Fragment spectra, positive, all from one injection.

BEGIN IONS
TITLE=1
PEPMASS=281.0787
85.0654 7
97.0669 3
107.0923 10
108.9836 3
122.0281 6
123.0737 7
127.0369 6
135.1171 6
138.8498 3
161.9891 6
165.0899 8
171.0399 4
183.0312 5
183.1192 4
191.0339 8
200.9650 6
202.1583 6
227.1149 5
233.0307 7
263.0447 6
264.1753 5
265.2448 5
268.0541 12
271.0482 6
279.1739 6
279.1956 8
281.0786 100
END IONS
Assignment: Ion formula probably C15H14NaO4+. May be an in-source fragment. tR 322 s.

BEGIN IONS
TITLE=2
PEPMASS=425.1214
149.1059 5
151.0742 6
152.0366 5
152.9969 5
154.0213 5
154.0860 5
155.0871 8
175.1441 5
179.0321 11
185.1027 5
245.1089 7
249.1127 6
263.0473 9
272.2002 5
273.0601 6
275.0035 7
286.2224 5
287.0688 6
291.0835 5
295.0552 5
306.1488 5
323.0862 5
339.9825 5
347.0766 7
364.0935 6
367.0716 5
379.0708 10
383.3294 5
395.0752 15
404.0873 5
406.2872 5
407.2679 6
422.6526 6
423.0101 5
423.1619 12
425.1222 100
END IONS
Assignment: Ion formula probably C21H22NaO8+. A better scan would help confirm this. tR 308 s.

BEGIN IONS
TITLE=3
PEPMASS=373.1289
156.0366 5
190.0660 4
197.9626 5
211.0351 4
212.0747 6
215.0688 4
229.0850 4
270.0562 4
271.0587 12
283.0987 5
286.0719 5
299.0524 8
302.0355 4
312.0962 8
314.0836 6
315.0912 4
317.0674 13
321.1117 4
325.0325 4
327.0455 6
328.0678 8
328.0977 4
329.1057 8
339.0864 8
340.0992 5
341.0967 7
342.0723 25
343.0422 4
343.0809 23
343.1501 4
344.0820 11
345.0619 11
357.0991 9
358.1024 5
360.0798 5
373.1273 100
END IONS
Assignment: C20H21O7+; most likely C20H20O7 as [M+H]+. No structure assigned. tR 304 s.

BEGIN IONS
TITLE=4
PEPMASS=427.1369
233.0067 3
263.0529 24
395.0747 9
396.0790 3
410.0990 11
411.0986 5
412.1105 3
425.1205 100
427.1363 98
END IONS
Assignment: C21H24NaO8+; most likely C21H24O8 as [M+Na]+. No structure assigned. tR 306 s.

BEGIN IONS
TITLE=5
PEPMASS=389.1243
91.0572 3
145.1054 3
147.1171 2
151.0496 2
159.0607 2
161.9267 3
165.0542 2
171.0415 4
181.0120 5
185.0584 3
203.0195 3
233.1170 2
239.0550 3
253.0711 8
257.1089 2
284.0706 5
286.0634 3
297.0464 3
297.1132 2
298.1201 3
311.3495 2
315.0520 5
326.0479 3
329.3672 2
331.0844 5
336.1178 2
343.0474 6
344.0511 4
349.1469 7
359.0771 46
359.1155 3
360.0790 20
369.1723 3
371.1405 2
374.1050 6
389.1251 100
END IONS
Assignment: C20H21O8+; most likely C20H20O8 as [M+H]+. No structure assigned. tR 303 s.

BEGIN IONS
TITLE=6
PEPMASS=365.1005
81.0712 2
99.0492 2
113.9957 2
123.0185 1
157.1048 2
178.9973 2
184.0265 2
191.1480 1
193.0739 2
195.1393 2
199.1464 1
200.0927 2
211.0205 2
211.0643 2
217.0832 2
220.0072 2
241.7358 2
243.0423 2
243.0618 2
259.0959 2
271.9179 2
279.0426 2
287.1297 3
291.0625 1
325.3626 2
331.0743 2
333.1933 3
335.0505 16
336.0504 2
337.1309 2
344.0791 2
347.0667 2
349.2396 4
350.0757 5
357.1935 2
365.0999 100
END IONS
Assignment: Ion formula probably C19H18NaO6+. tR 320 s.

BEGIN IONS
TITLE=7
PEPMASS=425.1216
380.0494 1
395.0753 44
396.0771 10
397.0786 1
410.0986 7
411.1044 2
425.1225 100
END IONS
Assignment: Likely Nobiletin, COc1ccc(-c2cc(=O)c3c(OC)c(OC)c(OC)c(OC)c3o2)cc1OC (C21H22O8, [M+Na]+). Class: Flavonoids. tR 315 s.
Peaks:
425.1225 C21H22NaO8+ precursor
410.0986 C20H19NaO8+•
395.0753 C19H16NaO8+ loss of C2H6
Candidates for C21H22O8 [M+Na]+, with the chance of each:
Nobiletin, COc1ccc(-c2cc(=O)c3c(OC)c(OC)c(OC)c(OC)c3o2)cc1OC (0.72)
not listed (0.28)

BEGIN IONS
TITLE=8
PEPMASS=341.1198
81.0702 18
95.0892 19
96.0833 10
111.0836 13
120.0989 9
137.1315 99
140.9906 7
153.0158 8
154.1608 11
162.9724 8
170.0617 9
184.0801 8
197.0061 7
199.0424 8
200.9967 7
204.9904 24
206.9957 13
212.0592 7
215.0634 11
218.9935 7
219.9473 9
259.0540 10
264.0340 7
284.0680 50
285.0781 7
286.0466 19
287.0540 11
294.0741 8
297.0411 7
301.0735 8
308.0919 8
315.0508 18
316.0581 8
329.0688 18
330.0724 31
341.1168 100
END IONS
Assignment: Small ions: 81.0702 C6H9+. tR 307 s.

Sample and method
Organism or sample type: Citrus sinensis
Mass spectrometer: maXis 4G
Preparation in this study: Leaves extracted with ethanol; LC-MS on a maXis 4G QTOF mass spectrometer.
Run details: extract: ethanol; method: maXis 4G LC-MS; material: leaf
Study: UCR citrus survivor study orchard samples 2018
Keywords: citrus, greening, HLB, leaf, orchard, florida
